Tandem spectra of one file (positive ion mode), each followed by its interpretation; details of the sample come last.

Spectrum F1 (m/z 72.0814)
53.0393 (12), 55.0187 (13), 55.0550 (467, C4H7+ loss of NH3), 57.0579 (119), 72.0813 (999, C4H10N+ (precursor))
Assignment: Tentative composition C4H10N+. Estimated probability 0.87. RT 8.7 min.

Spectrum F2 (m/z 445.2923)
93.0702 (70, C7H9+), 95.0856 (7), 107.0854 (9, C8H11+), 109.1015 (7), 121.1011 (16, C9H13+), 139.1113 (9, C9H15O+), 149.0958 (25, C10H13O+), 149.1321 (20, C11H17+), 167.1064 (179, C10H15O2+), 223.1688 (150, C14H23O2+), 333.1671 (54, C17H26NaO5+), 389.2295 (29, C21H34NaO5+ loss of C4H8), 427.3563 (69), 445.2915 (999, C25H42NaO5+ (precursor))
Assignment: Ion C25H42NaO5+, likely [M+Na]+ of C25H42O5; structure open. This ion alone may not settle the call. Estimated probability 0.80. RT 8.4 min.

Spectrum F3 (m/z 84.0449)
52.0029 (8), 56.0501 (237, C3H6N+ loss of CO), 57.0535 (69), 67.0547 (9), 84.0448 (999, C4H6NO+ (precursor))
Assignment: Ion formula C4H6NO+; adduct and structure open. A better scan would help confirm this. Estimated probability 0.98. RT 8.7 min.

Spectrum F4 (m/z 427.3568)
69.0706 (86, C5H9+), 81.0703 (96, C6H9+), 93.0702 (409, C7H9+), 95.0857 (58, C7H11+), 107.0858 (84, C8H11+), 121.1012 (131, C9H13+), 125.0962 (36), 139.1118 (58, C9H15O+), 149.0957 (121, C10H13O+), 149.1325 (104, C11H17+), 167.0335 (324), 167.1065 (999, C10H15O2+), 223.0963 (73), 223.1689 (853, C14H23O2+)
Assignment: Tentative composition C29H47O2+. Estimated probability 0.86. RT 8.4 min.

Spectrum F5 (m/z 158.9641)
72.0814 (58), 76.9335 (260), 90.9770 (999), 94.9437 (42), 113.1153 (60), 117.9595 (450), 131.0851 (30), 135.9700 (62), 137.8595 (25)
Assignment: Likely inorganic or metal-containing ion. Estimated probability 0.80. RT 8.6 min.

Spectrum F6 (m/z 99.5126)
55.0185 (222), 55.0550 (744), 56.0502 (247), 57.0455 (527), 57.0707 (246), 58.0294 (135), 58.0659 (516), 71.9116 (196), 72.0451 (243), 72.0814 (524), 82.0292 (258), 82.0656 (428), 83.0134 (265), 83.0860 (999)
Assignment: No confident match or formula. RT 8.6 min.

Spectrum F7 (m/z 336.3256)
55.0549 (610, C4H7+), 67.0548 (597, C5H7+), 69.0704 (926, C5H9+), 81.0703 (800, C6H9+), 83.0859 (588, C6H11+), 93.0702 (207, C7H9+), 95.0858 (840, C7H11+), 97.1014 (426, C7H13+), 109.1013 (495, C8H13+), 121.1011 (220, C9H13+), 123.1167 (245, C9H15+), 301.2884 (295, C22H37+ loss of H2O + NH3), 319.2987 (999, C22H39O+ loss of NH3), 336.3253 (705, C22H42NO+ (precursor))
Assignment: Tentatively the lipid FA 22:2 amide (C22H41NO, [M+H]+). Estimated probability 0.53. RT 8.7 min.

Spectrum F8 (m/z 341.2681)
57.0705 (128, C4H9+ (*CCCC)), 69.0703 (20), 71.0132 (25), 71.0862 (160, C5H11+), 81.0701 (24), 99.0080 (999, C4H3O3+), 117.0183 (680, C4H5O4+), 341.2653 (78, C20H37O4+ (precursor))
Assignment: Likely Bis(2-ethylhexyl), CCCCC(CC)COC(=O)C=CC(=O)OCC(CC)CCCC (C20H36O4, [M+H]+). Class: Fatty Acyls. Estimated probability 0.79. RT 8.8 min.
Possible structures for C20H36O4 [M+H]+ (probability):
  Bis(2-ethylhexyl), CCCCC(CC)COC(=O)C=CC(=O)OCC(CC)CCCC (0.79)
  none of these (0.21)

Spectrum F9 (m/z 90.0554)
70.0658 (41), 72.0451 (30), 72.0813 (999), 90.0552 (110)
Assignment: Ion formula C3H8NO2+; adduct and structure open. Much of the strong signal is not assigned to this ion. RT 8.6 min.

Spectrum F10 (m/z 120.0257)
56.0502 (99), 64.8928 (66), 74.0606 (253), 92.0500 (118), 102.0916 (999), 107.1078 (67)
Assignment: Unassigned. RT 8.8 min.

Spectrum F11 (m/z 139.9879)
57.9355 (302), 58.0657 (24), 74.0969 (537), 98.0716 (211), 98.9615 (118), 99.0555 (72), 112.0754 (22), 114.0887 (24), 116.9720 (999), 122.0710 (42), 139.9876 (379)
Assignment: Likely inorganic or metal-containing ion. A better scan would help confirm this. Estimated probability 0.75. RT 8.6 min.

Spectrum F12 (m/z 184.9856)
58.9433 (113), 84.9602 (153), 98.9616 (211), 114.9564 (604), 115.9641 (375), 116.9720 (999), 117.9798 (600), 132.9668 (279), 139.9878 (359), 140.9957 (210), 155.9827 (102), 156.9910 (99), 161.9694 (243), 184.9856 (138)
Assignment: Likely inorganic or metal-containing ion. Estimated probability 0.80. RT 8.3 min.

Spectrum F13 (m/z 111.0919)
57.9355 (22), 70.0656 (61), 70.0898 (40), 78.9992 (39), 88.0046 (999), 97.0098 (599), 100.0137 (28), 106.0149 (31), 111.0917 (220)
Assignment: Ion formula C6H11N2+; adduct and structure open. A better scan would help confirm this. Much of the strong signal is not assigned to this ion. RT 8.8 min.

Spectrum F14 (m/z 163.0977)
59.0611 (135, C2H7N2+), 66.0344 (181, C4H4N+ loss of C4H7N3), 83.0608 (905, C4H7N2+ loss of C4H4N2), 107.0605 (859, C6H7N2+ loss of C2H4N2), 123.0918 (61, C7H11N2+ loss of CN2), 124.0869 (462, C6H10N3+ loss of C2HN), 147.0442 (76), 148.0867 (999), 158.9161 (21)
Assignment: Ion formula C8H11N4+; adduct and structure open. Estimated probability 0.97. RT 8.5 min.

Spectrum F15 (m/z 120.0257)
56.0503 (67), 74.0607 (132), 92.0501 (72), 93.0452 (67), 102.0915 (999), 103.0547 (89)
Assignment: Unassigned. RT 8.4 min.

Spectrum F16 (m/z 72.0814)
53.0393 (10), 55.0185 (15), 55.0549 (446, C4H7+ loss of NH3), 56.0502 (18), 57.0580 (125), 72.0813 (999, C4H10N+ (precursor))
Assignment: Tentative composition C4H10N+. Estimated probability 0.87. RT 8.5 min.

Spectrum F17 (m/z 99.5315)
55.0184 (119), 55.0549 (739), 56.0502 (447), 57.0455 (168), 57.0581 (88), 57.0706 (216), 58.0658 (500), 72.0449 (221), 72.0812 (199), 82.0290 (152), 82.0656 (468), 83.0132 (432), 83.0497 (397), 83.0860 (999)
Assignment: Unassigned. RT 8.5 min.

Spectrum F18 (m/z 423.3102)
57.0706 (223, C4H9+), 71.0860 (127, C5H11+), 111.0441 (131, C6H7O2+), 125.0600 (86, C7H9O2+), 153.0544 (120, C8H9O3+), 181.0497 (79, C9H9O4+), 181.1223 (80, C11H17O2+), 191.1060 (169, C12H15O2+), 209.1170 (959, C12H17O3+), 237.1117 (999, C13H17O4+), 255.1221 (228, C13H19O5+), 293.1740 (249, C17H25O4+), 311.1843 (79, C17H27O5+), 367.2480 (70, C21H35O5+ loss of C4H8)
Assignment: Ion C25H43O5+, likely [M+H]+ of C25H42O5; structure open. Estimated probability 0.86. RT 8.4 min.

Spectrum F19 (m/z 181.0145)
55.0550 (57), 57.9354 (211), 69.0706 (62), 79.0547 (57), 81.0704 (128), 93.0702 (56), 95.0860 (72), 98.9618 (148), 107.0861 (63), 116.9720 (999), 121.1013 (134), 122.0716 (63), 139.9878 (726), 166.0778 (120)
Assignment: Likely inorganic or metal-containing ion. Estimated probability 0.80. RT 8.4 min.

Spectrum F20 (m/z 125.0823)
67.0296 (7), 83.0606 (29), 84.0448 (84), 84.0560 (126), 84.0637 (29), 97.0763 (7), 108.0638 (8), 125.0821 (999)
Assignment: Fragments with one fitting formula: 97.0763 C5H9N2+, 84.0448 C4H6NO+, 83.0606 C4H7N2+, 67.0296 C3H3N2+. Commonly read as 84.0448 (glutamate or glutamine fragment), though other structures fit. RT 8.4 min.

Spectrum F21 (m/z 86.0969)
56.0500 (18, C3H6N+ loss of C2H6), 57.0580 (19), 58.0658 (98, C3H8N+ loss of C2H4), 69.0340 (89), 69.0703 (153, C5H9+ loss of NH3), 86.0968 (999, C5H12N+ (precursor))
Assignment: Ion C5H12N+, likely [M+H]+ of C5H11N; structure open. Estimated probability 0.90. RT 8.5 min.
Possible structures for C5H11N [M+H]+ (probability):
  Piperidine, C1CCNCC1 (0.41)
  3-methylbutan-1-imine, CC(C)CC=N (0.10)
  2-methylbutan-1-imine, CCC(C)C=N (0.04)
  none of these (0.45)

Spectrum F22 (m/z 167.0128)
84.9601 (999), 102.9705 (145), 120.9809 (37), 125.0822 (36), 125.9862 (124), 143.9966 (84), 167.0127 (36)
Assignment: Likely inorganic or metal-containing ion. Estimated probability 0.80. RT 8.6 min.

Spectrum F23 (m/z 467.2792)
57.0705 (134, C4H9+), 67.0548 (96, C5H7+), 69.0705 (117, C5H9+), 79.0547 (140, C6H7+), 85.0651 (58, C5H9O+), 91.0545 (270, C7H7+), 111.0808 (112, C7H11O+), 133.1011 (636, C10H13+), 137.0962 (189, C9H13O+), 147.0802 (614, C10H11O+), 149.0960 (999, C10H13O+), 153.0908 (89, C9H13O2+), 171.1011 (148, C9H15O3+), 319.1898 (138, C19H27O4+)
Assignment: Ion formula C29H39O5+; adduct and structure open. Estimated probability 0.99. RT 8.6 min.
Possible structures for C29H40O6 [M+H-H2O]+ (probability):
  CCCc1ccc(C2OC(C(O)CO)C3OC(c4ccc(CCC)cc4)OC(CCC)C3O2)cc1 (0.30)
  none of these (0.70)

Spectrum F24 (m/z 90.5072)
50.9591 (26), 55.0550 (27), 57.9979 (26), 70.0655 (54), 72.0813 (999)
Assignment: Unassigned. RT 8.5 min.

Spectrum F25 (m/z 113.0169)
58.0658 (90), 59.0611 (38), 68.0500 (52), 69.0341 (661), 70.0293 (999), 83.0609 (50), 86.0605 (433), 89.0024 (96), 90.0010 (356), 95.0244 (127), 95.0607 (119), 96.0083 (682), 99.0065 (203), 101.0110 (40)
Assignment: Not annotated. RT 8.4 min.

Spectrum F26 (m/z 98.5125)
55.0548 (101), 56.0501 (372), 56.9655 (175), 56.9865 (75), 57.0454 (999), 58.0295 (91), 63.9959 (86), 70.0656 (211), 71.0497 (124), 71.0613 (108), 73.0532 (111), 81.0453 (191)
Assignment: Unknown. RT 8.5 min.

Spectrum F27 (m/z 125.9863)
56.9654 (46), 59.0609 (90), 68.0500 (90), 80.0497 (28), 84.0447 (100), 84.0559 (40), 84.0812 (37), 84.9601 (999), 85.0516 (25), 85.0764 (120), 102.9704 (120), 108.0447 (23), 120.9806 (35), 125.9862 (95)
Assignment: Probably not a sample metabolite as such: calcium adduct ion, CaC3H4NO2+. A better scan would help confirm this. Estimated probability 0.82. RT 8.5 min.

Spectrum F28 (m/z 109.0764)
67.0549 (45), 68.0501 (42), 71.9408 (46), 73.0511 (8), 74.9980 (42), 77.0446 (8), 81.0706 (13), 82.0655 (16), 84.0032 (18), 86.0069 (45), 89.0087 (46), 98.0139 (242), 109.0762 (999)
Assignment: Ion C6H9N2+, likely [M+H]+ of C6H8N2; structure open. RT 8.5 min.

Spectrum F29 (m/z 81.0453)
53.0392 (101), 54.0345 (798, C3H4N+ loss of HCN), 62.9171 (47), 79.0547 (398), 81.0452 (999, C4H5N2+ (precursor))
Assignment: Ion C4H5N2+, likely [M+H]+ of C4H4N2; structure open. Estimated probability 0.75. RT 8.4 min.
Possible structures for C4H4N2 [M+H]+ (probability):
  Pyrazine, c1cnccn1 (0.22)
  Pyrimidine, c1cncnc1 (0.16)
  Pyridazine, c1ccnnc1 (0.05)
  none of these (0.57)

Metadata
MS platform: Q Exactive Plus
Extract: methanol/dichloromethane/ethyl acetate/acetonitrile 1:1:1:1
State: CA
Setting: city: Ladera Ranch
Material: backyard soil
Method: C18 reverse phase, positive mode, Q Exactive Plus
Data set: Universtiy of Oklahoma USA soils 2019
MassIVE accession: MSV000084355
